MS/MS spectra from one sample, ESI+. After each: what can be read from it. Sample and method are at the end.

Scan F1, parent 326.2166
1. 86.096 | 81 [C5H12N+]
2. 89.060 | 77 [C4H9O2+]
3. 107.070 | 7 [C4H11O3+]
4. 132.102 | 75 [C6H14NO2+]
5. 133.086 | 40
6. 147.047 | 5
7. 151.096 | 6 [C6H15O4+]
8. 156.077 | 7
9. 177.112 | 8 [C8H17O4+]
10. 195.123 | 100 [C8H19O5+]
Annotation: Ion formula probably C14H32NO7+. This ion alone may not settle the call. (p = 0.87). Elutes at 24 s.

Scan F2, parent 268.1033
1. 72.081 | 4 [C4H10N+]
2. 110.071 | 13 [C5H8N3+]
3. 120.081 | 56 [C8H10N+]
4. 121.084 | 8
5. 136.062 | 100 [C5H6N5+ protonated adenine]
6. 137.046 | 8 [C5H5N4O+]
7. 152.057 | 18 [C5H6N5O+]
8. 155.043 | 12
9. 156.077 | 14 [C6H10N3O2+]
10. 268.102 | 8 [C10H14N5O4+ (precursor)]
Annotation: Likely Adenosine, Nc1ncnc2c1ncn2C1OC(CO)C(O)C1O (C10H13N5O4, [M+H]+). Likely class: Purine nucleosides. (p = 0.80). Elutes at 24 s.
Ranked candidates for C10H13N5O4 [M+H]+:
80% Adenosine, Nc1ncnc2c1ncn2C1OC(CO)C(O)C1O
20% something else

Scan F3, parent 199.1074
1. 70.065 | 31 [C4H8N+]
2. 112.076 | 22 [C6H10NO+]
3. 121.076 | 32 [C7H9N2+]
4. 135.091 | 25 [C8H11N2+]
5. 153.102 | 13 [C8H13N2O+]
6. 156.064 | 32
7. 163.087 | 59 [C9H11N2O+]
8. 171.088 | 100
9. 181.097 | 46 [C9H13N2O2+]
10. 199.108 | 61 [C9H15N2O3+ (precursor)]
Annotation: C9H15N2O3+; most likely C9H14N2O3 as [M+H]+. No structure assigned. (p = 0.94). Elutes at 25 s.
Ranked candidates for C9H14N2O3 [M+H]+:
26% 2-Methyl-3-(2',3',4'-trihydroxybutyl)pyrazine, Cc1nccnc1CC(O)C(O)CO
13% 4-(6-methylpyrazin-2-yl)butane-1,2,3-triol, Cc1cncc(CC(O)C(O)CO)n1
61% something else

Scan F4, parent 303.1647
1. 72.081 | 36 [C4H10N+]
2. 75.055 | 74 [C2H7N2O+]
3. 86.096 | 100 [C5H12N+]
4. 129.066 | 24 [C5H9N2O2+]
5. 132.102 | 33 [C6H14NO2+]
6. 143.118 | 42 [C7H15N2O+]
7. 156.077 | 34 [C6H10N3O2+]
8. 169.061 | 52 [C7H9N2O3+]
9. 186.087 | 48 [C7H12N3O3+]
10. 189.123 | 28 [C8H17N2O3+]
Annotation: Ion formula probably C12H23N4O5+. A better scan would help confirm this. (p = 0.53). Elutes at 25 s.

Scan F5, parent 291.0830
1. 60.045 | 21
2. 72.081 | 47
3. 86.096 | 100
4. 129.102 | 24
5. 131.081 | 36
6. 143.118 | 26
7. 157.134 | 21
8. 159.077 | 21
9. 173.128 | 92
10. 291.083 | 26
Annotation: By mass alone: 159.077 C6H11N2O3+, 131.081 C5H11N2O2+, 129.102 C6H13N2O+, 86.096 C5H12N+, 72.081 C4H10N+, 60.045 C2H6NO+. Formula candidates: C11H19N2O3S2+ 0.19. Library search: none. Elutes at 26 s.

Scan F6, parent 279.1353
1. 74.060 | 30 [C3H8NO+]
2. 116.071 | 30 [C5H10NO2+]
3. 120.081 | 100 [C8H10N+]
4. 132.065 | 73 [C5H10NO3+]
5. 136.076 | 30 [C8H10NO+]
6. 141.102 | 23 [C7H13N2O+]
7. 167.081 | 24 [C8H11N2O2+]
8. 169.133 | 23
9. 215.139 | 60
10. 279.135 | 23 [C14H19N2O4+ (precursor)]
Annotation: C14H19N2O4+; most likely C14H18N2O4 as [M+H]+. No structure assigned. Likely class: Carboxylic acids and derivatives. (p = 0.87). Elutes at 26 s.
Ranked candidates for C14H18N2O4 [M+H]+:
39% NC(Cc1ccccc1)C(=O)N1CC(O)CC1C(=O)O
61% something else

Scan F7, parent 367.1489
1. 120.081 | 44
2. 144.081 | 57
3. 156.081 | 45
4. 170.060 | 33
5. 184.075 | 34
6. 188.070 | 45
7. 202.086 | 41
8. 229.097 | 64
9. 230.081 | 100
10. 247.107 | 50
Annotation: Formula candidates: C17H23N2O7+ 0.90. Top candidate: [M+H]+ of C17H22N2O7. Under C17H23N2O7+: peaks explained: 247.107 C13H15N2O3+, 230.081 C13H12NO3+, 229.097 C13H13N2O2+, 202.086 C12H12NO2+, 188.070 C11H10NO2+, 184.075 C12H10NO+, 170.060 C11H8NO+, 156.081 C11H10N+, 144.081 C10H10N+, 120.081 C8H10N+. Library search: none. Elutes at 27 s.

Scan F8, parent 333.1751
1. 72.081 | 16 [C4H10N+]
2. 86.096 | 100 [C5H12N+]
3. 121.065 | 15 [C8H9O+]
4. 129.102 | 14 [C6H13N2O+]
5. 132.102 | 14 [C6H14NO2+]
6. 143.118 | 13 [C7H15N2O+]
7. 173.128 | 17 [C8H17N2O2+]
8. 187.144 | 17 [C9H19N2O2+]
9. 189.123 | 13 [C8H17N2O3+]
10. 200.139 | 17 [C9H18N3O2+]
Annotation: Ion formula probably C13H25N4O6+. A better scan would help confirm this. (p = 0.54). Elutes at 27 s.

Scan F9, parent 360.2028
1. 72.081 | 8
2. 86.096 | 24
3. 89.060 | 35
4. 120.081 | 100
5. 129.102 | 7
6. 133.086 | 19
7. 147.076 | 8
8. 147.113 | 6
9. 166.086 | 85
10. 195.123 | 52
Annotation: By mass alone: 147.113 C6H15N2O2+, 147.076 C5H11N2O3+, 129.102 C6H13N2O+, 120.081 C8H10N+, 89.060 C4H9O2+, 86.096 C5H12N+, 72.081 C4H10N+. Formula: undetermined. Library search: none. Elutes at 27 s.

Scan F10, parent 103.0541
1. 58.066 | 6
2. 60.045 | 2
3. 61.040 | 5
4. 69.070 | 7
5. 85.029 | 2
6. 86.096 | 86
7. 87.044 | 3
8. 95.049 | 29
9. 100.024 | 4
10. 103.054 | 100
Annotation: Formula: undetermined. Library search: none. Elutes at 28 s.

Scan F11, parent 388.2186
1. 70.065 | 31 [C4H8N+]
2. 84.044 | 39 [C4H6NO+]
3. 84.081 | 43 [C5H10N+]
4. 86.096 | 92 [C5H12N+]
5. 129.102 | 52 [C6H13N2O+]
6. 130.050 | 97 [C5H8NO3+]
7. 147.076 | 100 [C5H11N2O3+]
8. 152.070 | 47 [C8H10NO2+]
9. 196.144 | 48 [C10H18N3O+]
10. 197.128 | 43 [C10H17N2O2+]
Annotation: Tentatively Gln-Leu-Gln, CC(C)CC(NC(=O)C(N)CCC(N)=O)C(=O)NC(CCC(N)=O)C(=O)O or a related isomer (C16H29N5O6, [M+H]+). Likely class: Polypeptides. (p = 0.51). Elutes at 28 s.
Ranked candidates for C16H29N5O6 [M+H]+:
14% Gln-Leu-Gln, CC(C)CC(NC(=O)C(N)CCC(N)=O)C(=O)NC(CCC(N)=O)C(=O)O
86% something else

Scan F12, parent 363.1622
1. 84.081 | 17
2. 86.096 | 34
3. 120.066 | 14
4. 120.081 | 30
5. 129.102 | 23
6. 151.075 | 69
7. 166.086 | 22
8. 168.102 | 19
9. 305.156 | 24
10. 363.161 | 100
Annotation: By mass alone: 129.102 C6H13N2O+, 120.081 C8H10N+, 120.066 C4H10NO3+, 86.096 C5H12N+, 84.081 C5H10N+. Formula: undetermined. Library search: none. Elutes at 28 s.

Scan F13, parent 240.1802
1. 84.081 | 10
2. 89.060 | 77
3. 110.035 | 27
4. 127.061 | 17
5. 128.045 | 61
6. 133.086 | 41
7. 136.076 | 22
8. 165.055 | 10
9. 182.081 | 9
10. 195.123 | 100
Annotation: Ion formula C10H26NO5+; adduct and structure open. A better scan would help confirm this. Elutes at 29 s.

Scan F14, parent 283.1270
1. 70.065 | 19 [C4H8N+]
2. 72.081 | 16 [C4H10N+]
3. 74.060 | 100 [C3H8NO+]
4. 89.060 | 26 [C4H9O2+]
5. 136.076 | 42 [C8H10NO+]
6. 137.046 | 12
7. 137.079 | 12
8. 165.055 | 29 [C9H9O3+]
9. 174.091 | 14 [C11H12NO+]
10. 182.081 | 58 [C9H12NO3+]
Annotation: [M+H]+ of C13H18N2O5; probably Thr-Tyr, CC(O)C(N)C(=O)NC(Cc1ccc(O)cc1)C(=O)O or a near isomer. Likely class: Carboxylic acids and derivatives. (p = 0.71). Elutes at 29 s.
Ranked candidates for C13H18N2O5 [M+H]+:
71% Thr-Tyr, CC(O)C(N)C(=O)NC(Cc1ccc(O)cc1)C(=O)O
29% something else

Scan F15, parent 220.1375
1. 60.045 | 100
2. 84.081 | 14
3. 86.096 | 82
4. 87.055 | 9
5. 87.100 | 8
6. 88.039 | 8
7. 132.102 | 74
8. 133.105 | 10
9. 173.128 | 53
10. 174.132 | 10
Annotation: Ion formula probably C9H19N2O4+. What was isolated is the M+1 isotope of that ion. (p = 0.68). Elutes at 30 s.

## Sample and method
Organism or sample type: Homo sapiens
Instrument: Q Exactive
Study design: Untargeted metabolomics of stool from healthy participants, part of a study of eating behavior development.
Run details: material: stool; clinical group: healthy; method: C18 RP-UHPLC, Q Exactive, positive mode; extract: ethanol-water (9:1)
Project: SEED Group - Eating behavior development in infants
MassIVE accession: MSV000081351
